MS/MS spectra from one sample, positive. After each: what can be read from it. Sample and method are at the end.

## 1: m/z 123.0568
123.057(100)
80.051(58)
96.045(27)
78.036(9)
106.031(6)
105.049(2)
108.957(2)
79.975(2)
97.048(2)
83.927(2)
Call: Neutral losses: NH3 to 106.031, HCN to 96.045, HNCO to 80.051, CH3NO to 78.036. No formula scored well. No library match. tR 3.3 min.

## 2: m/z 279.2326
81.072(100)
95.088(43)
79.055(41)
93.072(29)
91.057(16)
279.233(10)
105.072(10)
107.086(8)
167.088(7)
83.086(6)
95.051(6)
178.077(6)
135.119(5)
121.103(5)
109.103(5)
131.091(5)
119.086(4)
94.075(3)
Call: The ion is C18H31O2+. A better scan would help confirm this. Much of the strong signal is not assigned to this ion. tR 3.5 min.

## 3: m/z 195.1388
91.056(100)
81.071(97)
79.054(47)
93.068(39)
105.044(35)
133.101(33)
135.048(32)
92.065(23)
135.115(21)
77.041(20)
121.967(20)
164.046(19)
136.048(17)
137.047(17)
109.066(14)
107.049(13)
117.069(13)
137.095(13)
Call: The ion is C12H19O2+. Much of the strong signal is not assigned to this ion. tR 3.2 min.

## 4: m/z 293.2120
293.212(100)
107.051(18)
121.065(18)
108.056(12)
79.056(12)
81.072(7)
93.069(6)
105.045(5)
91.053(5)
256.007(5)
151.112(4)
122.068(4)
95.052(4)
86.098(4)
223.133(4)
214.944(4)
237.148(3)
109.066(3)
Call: Neutral losses: C4H8 to 237.148. By mass alone: 86.098 C5H12N+. No formula scored well. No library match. tR 3.4 min.

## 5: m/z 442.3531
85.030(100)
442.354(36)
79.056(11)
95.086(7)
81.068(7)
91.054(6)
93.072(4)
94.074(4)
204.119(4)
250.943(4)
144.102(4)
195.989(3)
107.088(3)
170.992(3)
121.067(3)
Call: Ion formula probably C25H48NO5+. Much of the strong signal is not assigned to this ion. tR 3.3 min.

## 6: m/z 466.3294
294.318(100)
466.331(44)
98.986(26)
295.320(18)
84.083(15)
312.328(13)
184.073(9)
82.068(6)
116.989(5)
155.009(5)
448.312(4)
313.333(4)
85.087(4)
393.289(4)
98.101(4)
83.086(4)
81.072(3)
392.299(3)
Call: Tentatively the lipid LPE O-18:1 (C23H48NO6P, [M+H]+). (p = 0.56). tR 3.7 min.
Peaks: 466.331 precursor | 312.328 C20H42NO+ | 294.318 C20H40N+ | 184.073 C5H15NO4P+ | 155.009 C3H8O5P+

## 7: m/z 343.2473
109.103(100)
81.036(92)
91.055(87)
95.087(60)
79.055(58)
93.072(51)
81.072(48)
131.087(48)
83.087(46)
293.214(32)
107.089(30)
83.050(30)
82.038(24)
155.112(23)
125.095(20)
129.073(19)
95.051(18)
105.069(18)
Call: Ion formula probably C19H35O5+. A better scan would help confirm this. (p = 0.90). tR 3.2 min.
Peaks: 293.214 C18H29O3+ | 131.087 C10H11+ | 125.095 C8H13O+ | 109.103 C8H13+ | 105.069 C8H9+ | 95.087 C7H11+ | 91.055 C7H7+ | 83.087 C6H11+ | 83.050 C5H7O+ | 79.055 C6H7+

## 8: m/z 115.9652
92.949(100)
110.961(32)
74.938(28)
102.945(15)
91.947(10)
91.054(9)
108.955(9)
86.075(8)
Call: Reads as inorganic or metal-containing ion. (p = 0.80). tR 3.3 min.

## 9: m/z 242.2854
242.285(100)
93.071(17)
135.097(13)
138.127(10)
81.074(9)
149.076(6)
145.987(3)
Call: Ion formula probably C16H36N+. A better scan would help confirm this. tR 3.4 min.

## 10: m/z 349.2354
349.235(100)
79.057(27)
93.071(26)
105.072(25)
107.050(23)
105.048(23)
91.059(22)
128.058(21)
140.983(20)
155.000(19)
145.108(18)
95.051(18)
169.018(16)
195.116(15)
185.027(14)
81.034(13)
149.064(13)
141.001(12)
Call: The ion is C21H33O4+. A better scan would help confirm this. Much of the strong signal is not assigned to this ion. tR 3.5 min.

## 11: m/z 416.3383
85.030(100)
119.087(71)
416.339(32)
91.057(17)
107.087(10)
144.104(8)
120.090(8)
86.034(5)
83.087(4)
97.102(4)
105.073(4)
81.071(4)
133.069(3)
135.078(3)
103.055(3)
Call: Ion formula probably C23H46NO5+. A better scan would help confirm this. Much of the strong signal is not assigned to this ion. tR 3.2 min.

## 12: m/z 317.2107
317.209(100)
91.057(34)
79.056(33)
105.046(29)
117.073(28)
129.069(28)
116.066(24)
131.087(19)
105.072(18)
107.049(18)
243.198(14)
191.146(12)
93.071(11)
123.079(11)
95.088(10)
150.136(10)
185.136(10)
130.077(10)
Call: By mass alone: 93.071 C7H9+. No formula scored well. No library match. tR 3.6 min.

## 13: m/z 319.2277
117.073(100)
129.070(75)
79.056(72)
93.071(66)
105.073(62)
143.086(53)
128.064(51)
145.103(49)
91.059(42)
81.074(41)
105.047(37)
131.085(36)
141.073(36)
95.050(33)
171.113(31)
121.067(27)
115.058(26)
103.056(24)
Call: The ion is C20H31O3+. A better scan would help confirm this. Much of the strong signal is not assigned to this ion. tR 3.3 min.

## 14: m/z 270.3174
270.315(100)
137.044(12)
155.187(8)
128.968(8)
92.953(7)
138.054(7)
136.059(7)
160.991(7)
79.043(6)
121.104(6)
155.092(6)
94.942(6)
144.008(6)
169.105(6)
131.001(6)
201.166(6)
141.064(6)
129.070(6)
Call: Ion formula probably C18H40N+. A better scan would help confirm this. tR 3.6 min.

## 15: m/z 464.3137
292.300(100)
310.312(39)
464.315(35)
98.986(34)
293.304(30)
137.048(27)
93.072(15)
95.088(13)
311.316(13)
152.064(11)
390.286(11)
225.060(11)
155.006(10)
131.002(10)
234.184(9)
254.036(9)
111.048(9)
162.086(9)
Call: Tentatively the lipid LPE O-18:2 (C23H46NO6P, [M+H]+). (p = 0.58). tR 3.6 min.
Peaks: 464.315 precursor | 310.312 C20H40NO+ | 292.300 C20H38N+ | 234.184 C15H24NO+ | 93.072 C7H9+

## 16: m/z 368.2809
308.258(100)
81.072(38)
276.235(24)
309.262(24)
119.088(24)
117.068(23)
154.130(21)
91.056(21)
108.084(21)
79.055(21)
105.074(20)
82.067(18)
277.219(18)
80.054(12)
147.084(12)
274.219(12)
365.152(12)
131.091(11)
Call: Ion formula probably C21H38NO4+. (p = 0.80). tR 3.6 min.
Peaks: 308.258 C19H34NO2+ | 277.219 C18H29O2+ | 276.235 C18H30NO+ | 274.219 C18H28NO+ | 91.056 C7H7+ | 79.055 C6H7+

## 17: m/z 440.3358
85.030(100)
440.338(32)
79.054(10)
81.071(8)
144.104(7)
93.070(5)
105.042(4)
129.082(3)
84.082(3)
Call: The ion is C25H46NO5+. A better scan would help confirm this. (p = 0.95). tR 3.1 min.
Peaks: 440.338 precursor | 93.070 C7H9+ | 85.030 C4H5O2+ | 81.071 C6H9+ | 79.054 C6H7+

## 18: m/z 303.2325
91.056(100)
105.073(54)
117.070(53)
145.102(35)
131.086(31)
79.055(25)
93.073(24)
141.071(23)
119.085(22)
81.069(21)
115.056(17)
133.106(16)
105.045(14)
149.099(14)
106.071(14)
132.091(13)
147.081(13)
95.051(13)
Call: The ion is C20H31O2+. Much of the strong signal is not assigned to this ion. tR 3.6 min.

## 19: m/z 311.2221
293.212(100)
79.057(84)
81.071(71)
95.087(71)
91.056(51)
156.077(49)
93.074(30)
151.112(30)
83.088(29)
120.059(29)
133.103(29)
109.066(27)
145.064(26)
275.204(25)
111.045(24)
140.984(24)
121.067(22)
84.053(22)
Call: C18H31O4+; most likely C18H30O4 as [M+H]+. No structure assigned. Much of the strong signal is not assigned to this ion. tR 3.4 min.

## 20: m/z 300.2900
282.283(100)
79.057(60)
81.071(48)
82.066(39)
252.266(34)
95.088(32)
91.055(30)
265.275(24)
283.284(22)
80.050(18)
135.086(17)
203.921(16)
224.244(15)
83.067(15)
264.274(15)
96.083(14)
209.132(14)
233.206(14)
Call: The ion is C18H38NO2+. Much of the strong signal is not assigned to this ion. tR 3.2 min.

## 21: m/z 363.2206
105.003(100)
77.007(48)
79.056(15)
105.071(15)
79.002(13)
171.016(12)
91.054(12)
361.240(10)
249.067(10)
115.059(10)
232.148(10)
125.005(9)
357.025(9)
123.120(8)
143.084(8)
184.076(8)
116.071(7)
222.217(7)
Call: Ion formula probably C21H31O5+. A better scan would help confirm this. Much of the strong signal is not assigned to this ion. tR 3.6 min.

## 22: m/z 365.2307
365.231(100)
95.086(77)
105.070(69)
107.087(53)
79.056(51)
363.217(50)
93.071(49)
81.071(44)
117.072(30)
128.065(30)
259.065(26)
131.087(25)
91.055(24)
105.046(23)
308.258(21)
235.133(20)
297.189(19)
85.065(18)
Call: The ion is C21H33O5+. A better scan would help confirm this. (p = 0.93). tR 3.2 min.
Peaks: 365.231 precursor | 235.133 C14H19O3+ | 131.087 C10H11+ | 107.087 C8H11+ | 105.070 C8H9+ | 95.086 C7H11+ | 93.071 C7H9+ | 91.055 C7H7+ | 85.065 C5H9O+ | 81.071 C6H9+ | 79.056 C6H7+

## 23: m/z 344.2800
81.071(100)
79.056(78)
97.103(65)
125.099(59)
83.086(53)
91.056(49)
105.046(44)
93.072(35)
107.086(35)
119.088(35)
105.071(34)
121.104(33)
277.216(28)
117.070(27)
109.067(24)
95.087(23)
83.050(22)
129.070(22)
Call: C19H38NO4+; most likely C19H34O4 as [M+NH4]+. No structure assigned. (p = 0.87). tR 3.6 min.
Peaks: 277.216 C18H29O2+ | 129.070 C10H9+ | 117.070 C9H9+ | 107.086 C8H11+ | 105.071 C8H9+ | 97.103 C7H13+ | 95.087 C7H11+ | 93.072 C7H9+ | 91.056 C7H7+ | 83.086 C6H11+ | 83.050 C5H7O+ | 81.071 C6H9+ | 79.056 C6H7+

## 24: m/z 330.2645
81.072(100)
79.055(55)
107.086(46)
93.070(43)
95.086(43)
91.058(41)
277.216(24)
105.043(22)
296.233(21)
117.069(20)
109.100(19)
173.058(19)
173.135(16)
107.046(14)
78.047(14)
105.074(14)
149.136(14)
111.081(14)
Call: Ion formula probably C18H36NO4+. (p = 0.84). tR 3.3 min.
Peaks: 277.216 C18H29O2+ | 117.069 C9H9+ | 111.081 C7H11O+ | 109.100 C8H13+ | 107.086 C8H11+ | 95.086 C7H11+ | 93.070 C7H9+ | 81.072 C6H9+ | 79.055 C6H7+

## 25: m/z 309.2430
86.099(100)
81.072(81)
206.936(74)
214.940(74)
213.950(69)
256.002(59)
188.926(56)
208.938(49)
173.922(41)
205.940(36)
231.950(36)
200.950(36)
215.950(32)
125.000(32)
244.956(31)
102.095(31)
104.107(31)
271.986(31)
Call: Ion formula probably C19H33O3+. A better scan would help confirm this. Much of the strong signal is not assigned to this ion. tR 3.7 min.

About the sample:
Organism or sample type: Mus musculus
Instrument: maXis
Health: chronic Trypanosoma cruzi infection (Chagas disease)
Material: heart tissue
Data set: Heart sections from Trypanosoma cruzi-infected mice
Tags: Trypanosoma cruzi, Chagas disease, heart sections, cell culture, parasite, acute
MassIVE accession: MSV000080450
